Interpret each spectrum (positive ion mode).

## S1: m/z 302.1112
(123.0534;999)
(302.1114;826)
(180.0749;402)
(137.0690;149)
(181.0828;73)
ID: Ranked ion formulas (unconfirmed): C13H17N3NaO4+ (100% of fragment height). Retention time: 134 s.

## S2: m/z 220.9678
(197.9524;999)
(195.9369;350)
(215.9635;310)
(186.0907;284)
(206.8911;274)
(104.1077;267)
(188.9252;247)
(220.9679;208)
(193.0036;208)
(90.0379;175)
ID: Unknown. Retention time: 24 s.

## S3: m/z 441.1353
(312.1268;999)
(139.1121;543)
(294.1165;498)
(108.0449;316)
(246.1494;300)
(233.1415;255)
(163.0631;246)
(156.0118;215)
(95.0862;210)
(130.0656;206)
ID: Fragments with one fitting formula: 130.0656 C9H8N+, 108.0449 C6H6NO+, 95.0862 C7H11+. Often a marker: 130.0656 (indole methylene); isomers are possible. Retention time: 163 s.

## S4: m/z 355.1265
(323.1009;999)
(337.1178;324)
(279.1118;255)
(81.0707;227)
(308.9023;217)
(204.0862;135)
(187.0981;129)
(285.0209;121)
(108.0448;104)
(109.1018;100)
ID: Ranked ion formulas (unconfirmed): C17H20N2NaO5+ (86% of fragment height). Neutral losses: H2O to 337.1178. Fragments with one fitting formula: 109.1018 C8H13+, 108.0448 C6H6NO+, 81.0707 C6H9+. Retention time: 149 s.

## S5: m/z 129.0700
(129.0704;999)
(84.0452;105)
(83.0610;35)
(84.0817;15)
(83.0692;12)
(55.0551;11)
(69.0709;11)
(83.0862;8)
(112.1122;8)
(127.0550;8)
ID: Fragments with one fitting formula: 127.0550 C10H7+, 55.0551 C4H7+. Retention time: 168 s.

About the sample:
Species: Mus musculus
MS platform: Q Exactive Plus
Health: healthy
Extract: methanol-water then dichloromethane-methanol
Latitude and longitude as deposited: 35.19 N, 97.44 W
Material: lung tissue
Method: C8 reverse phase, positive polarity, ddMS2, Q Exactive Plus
Treatment: uninfected control
Title: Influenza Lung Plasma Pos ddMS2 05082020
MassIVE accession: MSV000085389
